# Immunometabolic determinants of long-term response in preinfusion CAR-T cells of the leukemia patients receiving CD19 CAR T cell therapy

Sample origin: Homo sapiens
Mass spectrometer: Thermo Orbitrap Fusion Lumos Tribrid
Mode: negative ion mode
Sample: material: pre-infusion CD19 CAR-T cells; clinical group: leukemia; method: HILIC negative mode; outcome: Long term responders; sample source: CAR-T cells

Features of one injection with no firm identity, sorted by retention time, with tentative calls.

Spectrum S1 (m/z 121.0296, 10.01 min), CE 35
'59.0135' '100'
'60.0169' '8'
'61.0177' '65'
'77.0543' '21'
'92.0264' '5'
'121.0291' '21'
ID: C7H5O2-; most likely C7H6O2 as [M-H]-. No structure assigned.

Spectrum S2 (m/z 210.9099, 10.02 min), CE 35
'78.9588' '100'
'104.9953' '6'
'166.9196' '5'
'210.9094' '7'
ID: Likely inorganic or metal-containing ion.

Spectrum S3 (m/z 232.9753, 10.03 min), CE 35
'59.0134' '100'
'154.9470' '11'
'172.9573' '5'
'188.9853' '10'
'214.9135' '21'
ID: Fragments with one fitting formula: 59.0134 C2H3O2-. Formula candidates: C7H5O7S-, score 0.43. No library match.

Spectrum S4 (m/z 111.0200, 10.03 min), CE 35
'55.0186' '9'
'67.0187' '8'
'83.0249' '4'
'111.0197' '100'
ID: C4H3N2O2-; most likely C4H4N2O2 as [M-H]-. No structure assigned.
Candidates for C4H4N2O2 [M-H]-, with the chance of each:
  2-(oxadiazol-4-yl)acetaldehyde, O=CCc1conn1, p=6%
  5-methyloxadiazole-4-carbaldehyde, Cc1onnc1C=O, p=4%
  6-hydroxy-4H-pyridazin-3-one, O=C1CC=C(O)N=N1, p=3%
  other, p=87%
Peaks:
  55.0186 C3H3O- (loss of CN2O)
  83.0249 C3H3N2O- (loss of CO)
  111.0197 precursor

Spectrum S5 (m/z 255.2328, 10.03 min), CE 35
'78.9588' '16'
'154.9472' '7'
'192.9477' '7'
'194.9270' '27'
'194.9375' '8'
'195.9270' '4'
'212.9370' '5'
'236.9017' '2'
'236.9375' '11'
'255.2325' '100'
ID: Best ion formula, uncertain: C16H31O2-.

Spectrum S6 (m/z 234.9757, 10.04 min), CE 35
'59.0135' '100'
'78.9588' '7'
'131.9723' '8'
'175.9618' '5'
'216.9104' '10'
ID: Fragments with one fitting formula: 59.0135 C2H3O2-. Formula candidates: C6H4ClN2O6-, score 0.21. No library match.

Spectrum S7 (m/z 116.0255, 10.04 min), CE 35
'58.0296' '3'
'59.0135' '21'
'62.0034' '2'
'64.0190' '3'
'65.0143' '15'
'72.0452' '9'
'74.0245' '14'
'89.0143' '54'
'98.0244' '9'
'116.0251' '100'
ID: C6H2N3-; most likely C6H3N3 as [M-H]-. No structure assigned.

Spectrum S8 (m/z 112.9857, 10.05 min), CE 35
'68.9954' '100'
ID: C2F3O2-; most likely C2HF3O2 as [M-H]-. No structure assigned. Likely class: Carboxylic acids and derivatives. A better scan would help confirm this.
Candidates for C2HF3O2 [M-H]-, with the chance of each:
  Trifluoroacetic acid, O=C(O)C(F)(F)F, p=43%
  2,2-difluoro-2-hydroxyacetyl fluoride, O=C(F)C(O)(F)F, p=8%
  3,3,4-trifluorodioxetane, FC1OOC1(F)F, p=3%
  other, p=46%
Peaks:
  68.9954 CF3- (loss of CO2)

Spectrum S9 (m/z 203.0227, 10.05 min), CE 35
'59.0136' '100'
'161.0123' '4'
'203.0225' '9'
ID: Fragments with one fitting formula: 59.0136 C2H3O2-. Formula candidates: C4H11O7S-, score 0.08. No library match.

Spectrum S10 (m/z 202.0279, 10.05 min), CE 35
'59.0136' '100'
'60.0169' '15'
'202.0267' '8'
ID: Fragments with one fitting formula: 59.0136 C2H3O2-. Formula candidates: C8H9ClNO3-, score 0.20. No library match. The spectrum may be mixed.

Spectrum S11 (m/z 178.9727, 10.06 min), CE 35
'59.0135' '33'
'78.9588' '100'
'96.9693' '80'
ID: Likely salt cluster ion: C2H5O6PNa-. The spectrum may be mixed.

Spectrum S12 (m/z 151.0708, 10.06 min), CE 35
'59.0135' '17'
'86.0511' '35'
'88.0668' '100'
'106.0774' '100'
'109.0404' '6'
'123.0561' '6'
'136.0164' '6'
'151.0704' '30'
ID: Fragments with one fitting formula: 59.0135 C2H3O2-. No confident formula. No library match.

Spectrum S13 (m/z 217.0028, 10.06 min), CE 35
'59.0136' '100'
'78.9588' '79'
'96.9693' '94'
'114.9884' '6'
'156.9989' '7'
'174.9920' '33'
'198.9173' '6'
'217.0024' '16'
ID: Precursor loses C2H2O to 174.9920. Fragments with one fitting formula: 59.0136 C2H3O2-. No confident formula. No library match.

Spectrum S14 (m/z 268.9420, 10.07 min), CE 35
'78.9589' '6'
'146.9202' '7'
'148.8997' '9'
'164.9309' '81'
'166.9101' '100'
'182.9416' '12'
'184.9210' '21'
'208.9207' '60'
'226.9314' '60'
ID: Likely inorganic or metal-containing ion.

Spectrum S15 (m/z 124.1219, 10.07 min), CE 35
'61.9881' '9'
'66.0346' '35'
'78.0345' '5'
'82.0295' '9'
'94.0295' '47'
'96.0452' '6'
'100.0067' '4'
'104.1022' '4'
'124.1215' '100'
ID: No confident formula. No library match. The spectrum may be mixed.

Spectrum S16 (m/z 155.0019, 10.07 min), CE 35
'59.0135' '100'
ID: Best ion formula, uncertain: C3H7O5S-. This spectrum alone may not be enough to confirm it.
Candidates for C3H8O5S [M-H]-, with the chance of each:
  LLQ, O=S(=O)(O)CC(O)CO, p=45%
  2,2-dihydroxypropane-1-sulfonic acid, CC(O)(O)CS(=O)(=O)O, p=3%
  other, p=52%
Peaks:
  59.0135 C2H3O2- (loss of CH4O3S)

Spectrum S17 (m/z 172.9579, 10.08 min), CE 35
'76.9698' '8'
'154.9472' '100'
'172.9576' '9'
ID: Likely inorganic or metal-containing ion. A better scan would help confirm this.

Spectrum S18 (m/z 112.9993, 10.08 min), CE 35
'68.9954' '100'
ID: The ion is C3HN2O3-. Much of the strong signal is not assigned to this ion. The spectrum may be mixed.

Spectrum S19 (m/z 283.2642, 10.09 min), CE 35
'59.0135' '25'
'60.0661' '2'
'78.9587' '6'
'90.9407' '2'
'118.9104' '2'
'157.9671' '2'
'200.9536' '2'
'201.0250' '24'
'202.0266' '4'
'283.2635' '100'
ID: The ion is C18H35O2-. A better scan would help confirm this.

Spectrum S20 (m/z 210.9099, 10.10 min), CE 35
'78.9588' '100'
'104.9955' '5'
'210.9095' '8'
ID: Likely inorganic or metal-containing ion.

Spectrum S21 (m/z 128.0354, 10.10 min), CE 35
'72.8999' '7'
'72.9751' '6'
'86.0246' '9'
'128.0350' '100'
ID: The ion is C5H6NO3-.

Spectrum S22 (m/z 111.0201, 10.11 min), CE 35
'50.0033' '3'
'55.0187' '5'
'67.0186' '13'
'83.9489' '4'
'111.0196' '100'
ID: C4H3N2O2-; most likely C4H4N2O2 as [M-H]-. No structure assigned.

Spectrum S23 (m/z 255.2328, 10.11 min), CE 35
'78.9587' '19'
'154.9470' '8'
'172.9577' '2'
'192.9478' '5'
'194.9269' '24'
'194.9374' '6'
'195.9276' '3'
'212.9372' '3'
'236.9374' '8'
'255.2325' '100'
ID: Best ion formula, uncertain: C16H31O2-.

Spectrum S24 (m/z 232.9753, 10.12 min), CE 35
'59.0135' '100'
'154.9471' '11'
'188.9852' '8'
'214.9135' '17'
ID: Fragments with one fitting formula: 59.0135 C2H3O2-. Formula candidates: C7H5O7S-, score 0.44. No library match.

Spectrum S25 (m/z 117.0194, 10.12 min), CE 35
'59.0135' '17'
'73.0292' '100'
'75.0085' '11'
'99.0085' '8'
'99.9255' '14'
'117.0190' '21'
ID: Tentatively Succinic acid, O=C(O)CCC(=O)O (C4H6O4, [M-H]-).
Candidates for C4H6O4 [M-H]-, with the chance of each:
  Succinic acid, O=C(O)CCC(=O)O, p=63%
  other, p=37%
Peaks:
  59.0135 C2H3O2- (loss of C2H2O2)
  73.0292 C3H5O2- (loss of CO2)
  75.0085 C2H3O3- (loss of C2H2O)
  99.0085 C4H3O3- (loss of H2O)
  117.0190 precursor

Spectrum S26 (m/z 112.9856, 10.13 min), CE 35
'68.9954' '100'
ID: C2F3O2-; most likely C2HF3O2 as [M-H]-. No structure assigned. Likely class: Carboxylic acids and derivatives. A better scan would help confirm this.
Candidates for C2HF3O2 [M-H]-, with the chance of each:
  Trifluoroacetic acid, O=C(O)C(F)(F)F, p=43%
  2,2-difluoro-2-hydroxyacetyl fluoride, O=C(F)C(O)(F)F, p=8%
  3,3,4-trifluorodioxetane, FC1OOC1(F)F, p=3%
  other, p=46%
Peaks:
  68.9954 CF3- (loss of CO2)

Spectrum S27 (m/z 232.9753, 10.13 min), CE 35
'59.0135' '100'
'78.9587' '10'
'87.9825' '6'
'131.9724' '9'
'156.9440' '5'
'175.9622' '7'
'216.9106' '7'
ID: Fragments with one fitting formula: 59.0135 C2H3O2-. Formula candidates: C7H5O7S-, score 0.35. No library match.

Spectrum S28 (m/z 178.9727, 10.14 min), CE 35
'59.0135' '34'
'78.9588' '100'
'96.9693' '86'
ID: Likely salt cluster ion: C2H5O6PNa-. The spectrum may be mixed.

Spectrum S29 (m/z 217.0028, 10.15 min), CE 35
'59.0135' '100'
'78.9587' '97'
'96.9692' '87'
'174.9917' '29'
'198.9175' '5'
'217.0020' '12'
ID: Precursor loses C2H2O to 174.9917. Fragments with one fitting formula: 59.0135 C2H3O2-. Formula candidates: C6H6N2O5P-, score 0.12. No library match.

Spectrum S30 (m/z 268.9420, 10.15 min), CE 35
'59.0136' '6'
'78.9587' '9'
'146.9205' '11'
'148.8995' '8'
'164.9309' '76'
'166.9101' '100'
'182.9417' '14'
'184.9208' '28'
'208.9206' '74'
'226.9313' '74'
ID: Likely inorganic or metal-containing ion.

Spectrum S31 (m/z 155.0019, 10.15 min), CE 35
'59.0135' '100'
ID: Best ion formula, uncertain: C3H7O5S-. This spectrum alone may not be enough to confirm it.
Candidates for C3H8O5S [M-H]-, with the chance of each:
  LLQ, O=S(=O)(O)CC(O)CO, p=45%
  2,2-dihydroxypropane-1-sulfonic acid, CC(O)(O)CS(=O)(=O)O, p=3%
  other, p=52%
Peaks:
  59.0135 C2H3O2- (loss of CH4O3S)

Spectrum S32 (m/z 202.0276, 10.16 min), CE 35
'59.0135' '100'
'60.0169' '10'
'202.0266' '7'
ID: Fragments with one fitting formula: 59.0135 C2H3O2-. Formula candidates: C8H9ClNO3-, score 0.31. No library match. The spectrum may be mixed.

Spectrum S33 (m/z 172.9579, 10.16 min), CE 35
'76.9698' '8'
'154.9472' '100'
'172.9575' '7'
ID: Likely inorganic or metal-containing ion.

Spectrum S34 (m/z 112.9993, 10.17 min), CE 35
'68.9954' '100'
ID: Best ion formula, uncertain: C3HN2O3-. A better scan would help confirm this. Much of the strong signal is not assigned to this ion. The spectrum may be mixed.
